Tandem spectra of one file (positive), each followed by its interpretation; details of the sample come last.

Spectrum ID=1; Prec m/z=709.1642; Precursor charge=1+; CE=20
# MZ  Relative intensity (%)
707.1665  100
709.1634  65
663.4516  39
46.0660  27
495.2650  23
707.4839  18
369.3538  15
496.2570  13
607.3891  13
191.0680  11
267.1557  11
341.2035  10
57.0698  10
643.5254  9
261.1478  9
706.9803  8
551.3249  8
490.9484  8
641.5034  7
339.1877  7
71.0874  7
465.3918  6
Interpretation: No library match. Formula: undetermined. Low-mass fragments fit 57.0698 C4H9+. The spectrum may be mixed. tR 19.9 min.

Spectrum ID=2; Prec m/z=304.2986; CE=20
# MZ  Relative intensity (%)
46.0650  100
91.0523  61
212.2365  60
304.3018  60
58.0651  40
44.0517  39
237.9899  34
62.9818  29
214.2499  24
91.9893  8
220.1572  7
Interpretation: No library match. Formula: undetermined. Low-mass fragments fit 58.0651 C3H8N+, 46.0650 C2H8N+. tR 19.9 min.

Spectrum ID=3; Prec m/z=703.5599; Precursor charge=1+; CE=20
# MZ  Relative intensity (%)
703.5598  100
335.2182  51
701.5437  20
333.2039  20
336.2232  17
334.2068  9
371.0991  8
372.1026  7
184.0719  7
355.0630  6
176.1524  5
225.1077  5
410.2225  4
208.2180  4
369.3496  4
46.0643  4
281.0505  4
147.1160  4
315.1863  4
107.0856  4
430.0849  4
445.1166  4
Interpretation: Likely formula C45H76O4 ([M+Na]+, ion C45H76NaO4+). This scan alone may not settle the call. tR 19.9 min.
Annotated peaks: 703.5598 = precursor; 369.3496 = C27H45+; 335.2182 = C18H32NaO4+; 333.2039 = C20H29O4+; 184.0719 = C9H12O4+•; 147.1160 = C11H15+; 107.0856 = C8H11+

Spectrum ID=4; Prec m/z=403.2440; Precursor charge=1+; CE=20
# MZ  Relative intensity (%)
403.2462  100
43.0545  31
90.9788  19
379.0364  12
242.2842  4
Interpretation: Best ion formula, uncertain: C22H36NaO5+. tR 19.9 min.
Annotated peaks: 403.2462 = precursor; 90.9788 = C3NaO2+; 43.0545 = C3H7+
Ranked candidates for C22H36O5 [M+Na]+: Limaprost, CCCCC(C)CC(O)C=CC1C(O)CC(=O)C1CCCCC=CC(=O)O: 0.26; 16,16-dimethyl Prostaglandin E2, CCCCC(C)(C)C(O)C=CC1C(O)CC(=O)C1CC=CCCCC(=O)O: 0.03; none of these: 0.71

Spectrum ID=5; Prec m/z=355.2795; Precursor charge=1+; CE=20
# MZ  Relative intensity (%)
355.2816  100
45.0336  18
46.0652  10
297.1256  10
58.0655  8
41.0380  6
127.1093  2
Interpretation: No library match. Formula: undetermined. Low-mass fragments fit 58.0655 C3H8N+, 46.0652 C2H8N+, 45.0336 C2H5O+, 41.0380 C3H5+. tR 19.9 min.

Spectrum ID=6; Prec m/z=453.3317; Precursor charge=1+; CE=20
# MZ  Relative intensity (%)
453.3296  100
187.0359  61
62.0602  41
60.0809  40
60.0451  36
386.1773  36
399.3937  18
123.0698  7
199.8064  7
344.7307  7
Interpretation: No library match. Formula: undetermined. Low-mass fragments fit 62.0602 C2H8NO+, 60.0809 C3H10N+. tR 19.9 min.

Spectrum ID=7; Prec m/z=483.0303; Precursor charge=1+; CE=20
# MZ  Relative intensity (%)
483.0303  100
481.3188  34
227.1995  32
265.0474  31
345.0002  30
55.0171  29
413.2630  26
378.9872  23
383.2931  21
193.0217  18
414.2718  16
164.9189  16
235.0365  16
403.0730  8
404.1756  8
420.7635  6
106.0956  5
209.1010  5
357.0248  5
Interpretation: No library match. Formula: undetermined. Mass differences fit SO3 to 403.0730. Low-mass fragments fit 55.0171 C3H3O+. tR 19.9 min.

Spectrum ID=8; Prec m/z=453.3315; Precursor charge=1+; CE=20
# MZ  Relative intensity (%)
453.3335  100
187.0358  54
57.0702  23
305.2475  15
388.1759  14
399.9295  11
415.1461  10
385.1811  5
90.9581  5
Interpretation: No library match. Ranked ion formulas (unconfirmed): C23H50O6P+ 0.48. Low-mass fragments fit 57.0702 C4H9+. tR 19.9 min.

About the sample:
Sample origin: Homo sapiens
MS platform: Bruker TIMS tof MS
Preparation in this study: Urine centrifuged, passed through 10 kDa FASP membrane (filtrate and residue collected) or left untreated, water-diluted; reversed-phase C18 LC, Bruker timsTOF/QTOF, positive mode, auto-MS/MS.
Material: urine
Extract: FASP residue (concentrate)
Sample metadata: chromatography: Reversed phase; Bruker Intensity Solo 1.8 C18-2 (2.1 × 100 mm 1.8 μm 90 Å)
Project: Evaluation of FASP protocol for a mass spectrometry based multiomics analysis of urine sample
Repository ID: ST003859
